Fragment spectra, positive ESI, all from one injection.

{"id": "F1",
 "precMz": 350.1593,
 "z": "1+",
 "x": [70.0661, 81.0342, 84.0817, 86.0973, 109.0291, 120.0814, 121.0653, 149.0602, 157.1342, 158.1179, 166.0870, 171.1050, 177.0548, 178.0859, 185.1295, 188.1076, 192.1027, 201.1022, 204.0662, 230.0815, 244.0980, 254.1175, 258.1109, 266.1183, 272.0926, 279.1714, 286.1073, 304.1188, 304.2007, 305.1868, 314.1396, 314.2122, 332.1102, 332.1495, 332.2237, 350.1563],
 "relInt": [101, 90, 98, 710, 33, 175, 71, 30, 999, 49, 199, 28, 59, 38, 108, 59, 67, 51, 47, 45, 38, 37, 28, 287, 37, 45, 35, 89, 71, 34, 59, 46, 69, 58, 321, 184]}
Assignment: Low-mass fragments fit 157.1342 C8H17N2O+, 121.0653 C8H9O+, 120.0814 C8H10N+, 86.0973 C5H12N+, 84.0817 C5H10N+, 81.0342 C5H5O+. Commonly read as 120.0814 (phenylalanine immonium), 86.0973 (leucine or isoleucine immonium), though other structures fit. Retention time: 8.7 min.

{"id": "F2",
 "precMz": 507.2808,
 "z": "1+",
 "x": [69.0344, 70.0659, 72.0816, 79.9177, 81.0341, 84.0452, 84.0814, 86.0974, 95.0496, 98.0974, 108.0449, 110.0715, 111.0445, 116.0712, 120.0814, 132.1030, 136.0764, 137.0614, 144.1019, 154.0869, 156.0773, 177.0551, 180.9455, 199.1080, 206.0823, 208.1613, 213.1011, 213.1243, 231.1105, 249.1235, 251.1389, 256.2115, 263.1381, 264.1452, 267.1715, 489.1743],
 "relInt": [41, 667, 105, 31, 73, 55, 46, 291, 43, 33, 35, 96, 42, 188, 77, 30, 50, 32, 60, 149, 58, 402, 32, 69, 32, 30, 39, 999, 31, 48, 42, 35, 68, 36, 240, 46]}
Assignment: Low-mass fragments fit 156.0773 C6H10N3O2+, 154.0869 C8H12NO2+, 136.0764 C8H10NO+, 120.0814 C8H10N+, 116.0712 C5H10NO2+, 110.0715 C5H8N3+, 86.0974 C5H12N+, 84.0452 C4H6NO+, 81.0341 C5H5O+, 72.0816 C4H10N+, 70.0659 C4H8N+. Commonly read as 86.0974 (leucine or isoleucine immonium), 70.0659 (proline immonium), though other structures fit. Formula candidates: C25H39N4O7+, score 0.15. Retention time: 8.7 min.

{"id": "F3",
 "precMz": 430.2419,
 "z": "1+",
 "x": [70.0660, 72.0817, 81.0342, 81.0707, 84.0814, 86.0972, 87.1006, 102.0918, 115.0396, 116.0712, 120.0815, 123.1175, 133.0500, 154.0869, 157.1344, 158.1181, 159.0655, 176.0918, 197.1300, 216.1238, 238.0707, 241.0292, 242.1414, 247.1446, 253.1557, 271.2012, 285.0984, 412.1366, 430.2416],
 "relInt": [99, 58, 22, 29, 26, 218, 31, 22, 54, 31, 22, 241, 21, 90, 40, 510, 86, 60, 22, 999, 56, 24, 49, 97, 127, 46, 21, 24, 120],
 "ann": ["C4H8N+", "C4H10N+", "", "", "", "C5H12N+", "", "", "C5H7O3+", "", "", "C9H15+", "", "C8H12NO2+", "", "C8H16NO2+", "C7H11O4+", "C7H14NO4+", "", "C10H18NO4+", "", "", "", "", "", "", "", "", "C21H36NO8+ precursor"]}
Assignment: Tentative composition C21H36NO8+. Retention time: 8.7 min.
Chance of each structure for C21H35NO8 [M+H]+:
- 0.14 CC1(C)CC(OC(=O)CCCC(=O)O)CC(C)(C)N1CCOC(=O)CCCC(=O)O (in silico)
- 0.86 not listed

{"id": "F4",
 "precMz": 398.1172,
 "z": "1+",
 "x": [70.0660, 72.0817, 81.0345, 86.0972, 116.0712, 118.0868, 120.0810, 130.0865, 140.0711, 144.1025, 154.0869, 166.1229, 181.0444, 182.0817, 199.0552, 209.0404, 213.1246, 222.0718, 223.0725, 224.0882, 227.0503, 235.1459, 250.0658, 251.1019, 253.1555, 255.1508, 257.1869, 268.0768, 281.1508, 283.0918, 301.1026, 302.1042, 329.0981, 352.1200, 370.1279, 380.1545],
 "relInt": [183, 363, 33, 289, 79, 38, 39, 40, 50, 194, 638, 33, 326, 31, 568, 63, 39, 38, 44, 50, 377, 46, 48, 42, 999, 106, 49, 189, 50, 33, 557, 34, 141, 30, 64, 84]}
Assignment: Low-mass fragments fit 154.0869 C8H12NO2+, 144.1025 C7H14NO2+, 140.0711 C7H10NO2+, 116.0712 C5H10NO2+, 86.0972 C5H12N+, 72.0817 C4H10N+, 70.0660 C4H8N+. Commonly read as 86.0972 (leucine or isoleucine immonium), 70.0660 (proline immonium), though other structures fit. Retention time: 8.7 min.

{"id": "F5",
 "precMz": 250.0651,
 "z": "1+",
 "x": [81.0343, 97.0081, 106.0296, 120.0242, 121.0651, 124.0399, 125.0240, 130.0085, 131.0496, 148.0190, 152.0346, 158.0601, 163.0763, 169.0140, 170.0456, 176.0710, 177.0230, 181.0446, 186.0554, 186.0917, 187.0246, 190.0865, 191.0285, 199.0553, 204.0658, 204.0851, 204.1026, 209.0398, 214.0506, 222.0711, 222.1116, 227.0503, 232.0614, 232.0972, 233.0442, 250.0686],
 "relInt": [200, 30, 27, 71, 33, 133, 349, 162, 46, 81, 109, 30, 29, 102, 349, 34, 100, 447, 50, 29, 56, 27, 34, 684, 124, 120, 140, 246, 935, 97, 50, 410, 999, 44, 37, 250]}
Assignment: Low-mass fragments fit 124.0399 C6H6NO2+, 81.0343 C5H5O+. Retention time: 8.7 min.

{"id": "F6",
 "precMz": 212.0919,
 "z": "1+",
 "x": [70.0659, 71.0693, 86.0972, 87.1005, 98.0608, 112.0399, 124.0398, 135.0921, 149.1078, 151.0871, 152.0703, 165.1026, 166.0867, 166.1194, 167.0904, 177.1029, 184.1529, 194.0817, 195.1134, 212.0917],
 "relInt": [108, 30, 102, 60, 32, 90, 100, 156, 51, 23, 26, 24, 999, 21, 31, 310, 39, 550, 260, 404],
 "ann": ["C4H8N+ (loss of C6H6O4)", "", "", "", "", "C5H6NO2+ (loss of C5H8O2)", "C6H6NO2+ (loss of C4H8O2)", "", "", "", "", "", "C9H12NO2+ (loss of CH2O2)", "", "", "", "", "C10H12NO3+ (loss of H2O)", "", "C10H14NO4+ precursor"]}
Assignment: Ion C10H14NO4+, likely [M+H]+ of C10H13NO4; structure open. Retention time: 8.7 min.

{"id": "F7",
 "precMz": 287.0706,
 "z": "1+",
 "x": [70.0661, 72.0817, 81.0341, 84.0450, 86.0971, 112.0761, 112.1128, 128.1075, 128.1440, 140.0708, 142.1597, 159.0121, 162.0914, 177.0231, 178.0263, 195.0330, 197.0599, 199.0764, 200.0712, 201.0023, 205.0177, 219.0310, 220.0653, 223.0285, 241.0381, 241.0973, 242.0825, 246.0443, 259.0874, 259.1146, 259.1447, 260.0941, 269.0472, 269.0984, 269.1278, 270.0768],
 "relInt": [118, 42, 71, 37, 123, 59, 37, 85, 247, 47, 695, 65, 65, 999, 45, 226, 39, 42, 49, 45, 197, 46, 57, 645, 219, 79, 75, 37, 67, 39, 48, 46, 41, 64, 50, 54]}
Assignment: Low-mass fragments fit 128.1075 C7H14NO+, 112.0761 C6H10NO+, 86.0971 C5H12N+, 81.0341 C5H5O+, 70.0661 C4H8N+. Retention time: 8.7 min.

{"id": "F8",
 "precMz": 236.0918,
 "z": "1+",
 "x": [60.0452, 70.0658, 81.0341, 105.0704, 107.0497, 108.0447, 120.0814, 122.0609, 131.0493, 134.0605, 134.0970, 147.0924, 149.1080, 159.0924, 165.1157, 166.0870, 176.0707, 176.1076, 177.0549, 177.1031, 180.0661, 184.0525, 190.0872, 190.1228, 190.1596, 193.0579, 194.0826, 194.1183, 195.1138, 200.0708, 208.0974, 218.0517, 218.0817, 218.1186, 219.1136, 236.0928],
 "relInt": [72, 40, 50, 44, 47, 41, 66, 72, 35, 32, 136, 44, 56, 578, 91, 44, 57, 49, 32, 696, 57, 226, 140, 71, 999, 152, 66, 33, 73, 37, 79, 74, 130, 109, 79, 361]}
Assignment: Tentative composition C12H14NO4+. This scan alone may not settle the call. Some main peaks are unassigned, so the spectrum may be mixed. Retention time: 8.7 min.

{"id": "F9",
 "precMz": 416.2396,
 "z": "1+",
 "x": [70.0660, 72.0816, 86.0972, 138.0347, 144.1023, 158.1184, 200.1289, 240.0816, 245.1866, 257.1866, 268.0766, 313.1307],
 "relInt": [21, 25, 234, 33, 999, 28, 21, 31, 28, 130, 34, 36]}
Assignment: Low-mass fragments fit 144.1023 C7H14NO2+, 86.0972 C5H12N+. Commonly read as 86.0972 (leucine or isoleucine immonium), though other structures fit. Formula candidates: C19H34N3O7+, score 0.26. Retention time: 8.7 min.

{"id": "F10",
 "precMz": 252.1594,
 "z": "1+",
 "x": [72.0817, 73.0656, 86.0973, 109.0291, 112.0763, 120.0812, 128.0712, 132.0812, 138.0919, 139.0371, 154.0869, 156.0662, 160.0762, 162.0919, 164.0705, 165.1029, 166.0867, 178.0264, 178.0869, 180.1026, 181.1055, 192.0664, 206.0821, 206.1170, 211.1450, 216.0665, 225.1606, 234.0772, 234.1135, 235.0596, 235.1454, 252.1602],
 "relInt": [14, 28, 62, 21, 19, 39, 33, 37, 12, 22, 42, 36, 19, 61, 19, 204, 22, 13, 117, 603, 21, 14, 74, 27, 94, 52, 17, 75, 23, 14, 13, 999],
 "ann": ["", "C4H9O+ (loss of C10H13NO2)", "C5H12N+ (loss of C9H10O3)", "", "", "C8H10N+ (loss of C6H12O3)", "C6H10NO2+ (loss of C8H12O)", "C9H10N+ (loss of C5H12O3)", "", "", "C8H12NO2+ (loss of C6H10O)", "C7H10NO3+ (loss of C7H12)", "", "C10H12NO+ (loss of C4H10O2)", "", "", "", "", "C10H12NO2+ (loss of C4H10O)", "C10H14NO2+ (loss of C4H8O)", "", "", "", "", "", "", "", "", "", "", "", "C14H22NO3+ precursor"]}
Assignment: Ion C14H22NO3+, likely [M+H]+ of C14H21NO3; structure open. Retention time: 8.7 min.

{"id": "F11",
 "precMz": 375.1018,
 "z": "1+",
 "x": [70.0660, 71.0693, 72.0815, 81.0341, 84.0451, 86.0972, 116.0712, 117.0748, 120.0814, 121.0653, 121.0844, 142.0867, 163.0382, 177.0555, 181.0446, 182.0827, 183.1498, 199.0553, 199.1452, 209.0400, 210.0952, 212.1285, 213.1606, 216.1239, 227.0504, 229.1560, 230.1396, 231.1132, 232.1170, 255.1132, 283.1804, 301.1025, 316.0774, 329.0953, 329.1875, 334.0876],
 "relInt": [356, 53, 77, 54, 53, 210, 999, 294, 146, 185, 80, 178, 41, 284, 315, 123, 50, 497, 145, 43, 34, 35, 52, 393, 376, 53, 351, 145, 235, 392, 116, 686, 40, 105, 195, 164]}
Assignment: Precursor loses C2H2O3 to 301.1025. Low-mass fragments fit 142.0867 C7H12NO2+, 121.0653 C8H9O+, 120.0814 C8H10N+, 116.0712 C5H10NO2+, 86.0972 C5H12N+, 84.0451 C4H6NO+, 81.0341 C5H5O+, 72.0815 C4H10N+, 70.0660 C4H8N+. Commonly read as 86.0972 (leucine or isoleucine immonium), 70.0660 (proline immonium), though other structures fit. Formula candidates: C18H19N2O5S+, score 0.22. Retention time: 8.7 min.

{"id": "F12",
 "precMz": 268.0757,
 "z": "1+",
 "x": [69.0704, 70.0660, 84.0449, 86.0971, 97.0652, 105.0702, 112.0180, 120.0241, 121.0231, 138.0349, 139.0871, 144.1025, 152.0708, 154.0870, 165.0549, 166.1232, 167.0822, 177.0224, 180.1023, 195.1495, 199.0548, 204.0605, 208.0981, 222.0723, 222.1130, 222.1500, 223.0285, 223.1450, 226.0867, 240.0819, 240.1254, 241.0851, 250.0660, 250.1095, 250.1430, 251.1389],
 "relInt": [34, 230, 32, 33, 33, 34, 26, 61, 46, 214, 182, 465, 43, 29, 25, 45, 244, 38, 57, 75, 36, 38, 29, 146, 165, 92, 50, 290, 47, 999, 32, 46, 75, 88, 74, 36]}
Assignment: Likely metal adduct ion. Retention time: 8.7 min.

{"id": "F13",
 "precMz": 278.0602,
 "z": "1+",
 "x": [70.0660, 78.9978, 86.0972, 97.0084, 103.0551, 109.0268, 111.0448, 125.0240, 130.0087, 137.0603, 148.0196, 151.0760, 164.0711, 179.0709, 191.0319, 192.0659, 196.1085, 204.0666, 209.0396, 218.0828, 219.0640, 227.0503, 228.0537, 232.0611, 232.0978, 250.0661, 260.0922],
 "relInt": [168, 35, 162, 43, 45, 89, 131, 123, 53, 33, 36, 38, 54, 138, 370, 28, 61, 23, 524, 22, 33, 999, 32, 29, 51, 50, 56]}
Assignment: Low-mass fragments fit 125.0240 C6H5O3+, 111.0448 C6H7O2+, 70.0660 C4H8N+. Commonly read as 70.0660 (proline immonium), though other structures fit. Retention time: 8.7 min.

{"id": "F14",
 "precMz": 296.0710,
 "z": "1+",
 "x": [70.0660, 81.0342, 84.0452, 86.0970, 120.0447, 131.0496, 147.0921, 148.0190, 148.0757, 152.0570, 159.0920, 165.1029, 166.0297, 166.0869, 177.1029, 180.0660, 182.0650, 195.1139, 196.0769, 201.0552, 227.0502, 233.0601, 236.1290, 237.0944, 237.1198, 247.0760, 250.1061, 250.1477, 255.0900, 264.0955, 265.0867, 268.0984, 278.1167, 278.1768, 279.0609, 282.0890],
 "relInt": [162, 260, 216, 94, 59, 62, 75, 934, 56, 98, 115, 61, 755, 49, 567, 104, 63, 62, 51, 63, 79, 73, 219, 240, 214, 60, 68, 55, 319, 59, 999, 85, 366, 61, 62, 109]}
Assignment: Low-mass fragments fit 165.1029 C9H13N2O+, 159.0920 C10H11N2+, 147.0921 C9H11N2+, 86.0970 C5H12N+, 84.0452 C4H6NO+, 81.0342 C5H5O+, 70.0660 C4H8N+. Commonly read as 84.0452 (glutamate or glutamine fragment), 70.0660 (proline immonium), though other structures fit. Retention time: 8.7 min.

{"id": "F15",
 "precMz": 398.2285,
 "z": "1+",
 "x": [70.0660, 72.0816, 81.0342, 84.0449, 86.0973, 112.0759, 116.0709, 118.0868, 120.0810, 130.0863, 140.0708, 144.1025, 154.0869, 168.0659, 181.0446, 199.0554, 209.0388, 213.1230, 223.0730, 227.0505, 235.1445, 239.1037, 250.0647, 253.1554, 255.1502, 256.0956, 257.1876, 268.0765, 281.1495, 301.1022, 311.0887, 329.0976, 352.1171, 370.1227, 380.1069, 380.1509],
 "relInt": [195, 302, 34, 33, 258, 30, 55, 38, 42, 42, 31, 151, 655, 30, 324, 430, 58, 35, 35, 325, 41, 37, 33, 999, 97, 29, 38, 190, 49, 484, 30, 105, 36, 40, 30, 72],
 "ann": ["C4H8N+", "C4H10N+", "", "", "C5H12N+", "", "C5H10NO2+", "", "C8H10N+", "C6H12NO2+", "", "C7H14NO2+", "C8H12NO2+", "", "", "", "", "", "", "", "C13H19N2O2+ (loss of C6H13NO4)", "", "", "C13H21N2O3+ (loss of C6H11NO3)", "C16H19N2O+ (loss of C3H13NO5)", "", "", "", "", "", "", "", "", "", "", ""]}
Assignment: Tentative composition C19H32N3O6+. Retention time: 8.7 min.

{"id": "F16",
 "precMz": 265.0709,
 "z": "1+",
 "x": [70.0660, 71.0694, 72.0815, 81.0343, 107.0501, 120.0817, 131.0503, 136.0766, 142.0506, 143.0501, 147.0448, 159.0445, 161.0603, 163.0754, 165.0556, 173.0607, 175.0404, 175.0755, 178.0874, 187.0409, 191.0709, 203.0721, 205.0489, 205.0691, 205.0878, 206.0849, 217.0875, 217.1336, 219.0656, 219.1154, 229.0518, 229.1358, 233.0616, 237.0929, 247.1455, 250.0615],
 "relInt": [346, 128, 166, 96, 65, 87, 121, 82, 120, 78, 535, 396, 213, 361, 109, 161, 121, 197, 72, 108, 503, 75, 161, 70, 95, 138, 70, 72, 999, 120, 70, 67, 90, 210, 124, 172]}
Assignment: Precursor loses CH2O2 to 219.0656, C2H2O3 to 191.0709. Low-mass fragments fit 142.0506 C6H8NO3+, 107.0501 C7H7O+, 81.0343 C5H5O+, 72.0815 C4H10N+, 70.0660 C4H8N+. Commonly read as 70.0660 (proline immonium), though other structures fit. Retention time: 8.7 min.

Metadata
Source given for the study: cereal vinegar sediment (food)
Acquired on: Q Exactive HF-X
Study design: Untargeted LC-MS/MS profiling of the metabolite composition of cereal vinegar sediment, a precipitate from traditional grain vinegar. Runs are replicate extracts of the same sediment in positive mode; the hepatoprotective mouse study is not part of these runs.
Extract: 80% methanol
Method: positive mode, HSS T3, Q Exactive HF-X
Material: cereal vinegar sediment
Title: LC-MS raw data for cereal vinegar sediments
